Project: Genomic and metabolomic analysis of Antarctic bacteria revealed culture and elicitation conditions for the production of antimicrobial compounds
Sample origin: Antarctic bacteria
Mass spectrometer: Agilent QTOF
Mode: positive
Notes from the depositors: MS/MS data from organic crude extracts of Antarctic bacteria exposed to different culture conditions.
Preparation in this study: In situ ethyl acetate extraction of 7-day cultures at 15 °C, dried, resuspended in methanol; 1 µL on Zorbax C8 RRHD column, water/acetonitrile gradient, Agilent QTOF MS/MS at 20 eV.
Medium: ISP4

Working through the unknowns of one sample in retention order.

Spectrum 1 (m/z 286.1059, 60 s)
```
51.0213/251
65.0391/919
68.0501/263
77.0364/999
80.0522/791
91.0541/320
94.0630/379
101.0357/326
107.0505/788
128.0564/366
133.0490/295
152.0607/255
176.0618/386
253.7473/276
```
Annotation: By mass alone: 91.0541 C7H7+, 68.0501 C4H6N+, 65.0391 C5H5+.

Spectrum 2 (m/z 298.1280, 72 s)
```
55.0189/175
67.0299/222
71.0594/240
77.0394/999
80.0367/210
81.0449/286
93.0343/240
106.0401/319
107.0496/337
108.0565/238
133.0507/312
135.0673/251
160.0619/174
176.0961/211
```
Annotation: Candidate ion formulas, none certain: C15H16N5O2+ (score 0.53, explains 95%). Top candidate: [M+H]+ of C15H15N5O2. If C15H16N5O2+: peaks explained: 160.0619 C7H6N5+, 133.0507 C6H5N4+, 107.0496 C7H7O+, 106.0401 C5H4N3+, 93.0343 C6H5O+, 81.0449 C4H5N2+, 77.0394 C6H5+, 71.0594 C3H7N2+, 67.0299 C3H3N2+, 55.0189 C3H3O+.

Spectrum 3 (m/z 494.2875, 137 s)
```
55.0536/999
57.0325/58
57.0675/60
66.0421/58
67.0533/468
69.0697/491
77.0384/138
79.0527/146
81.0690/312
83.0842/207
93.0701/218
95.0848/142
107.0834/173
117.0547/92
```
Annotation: By mass alone: 93.0701 C7H9+, 83.0842 C6H11+, 69.0697 C5H9+, 57.0325 C3H5O+, 55.0536 C4H7+.
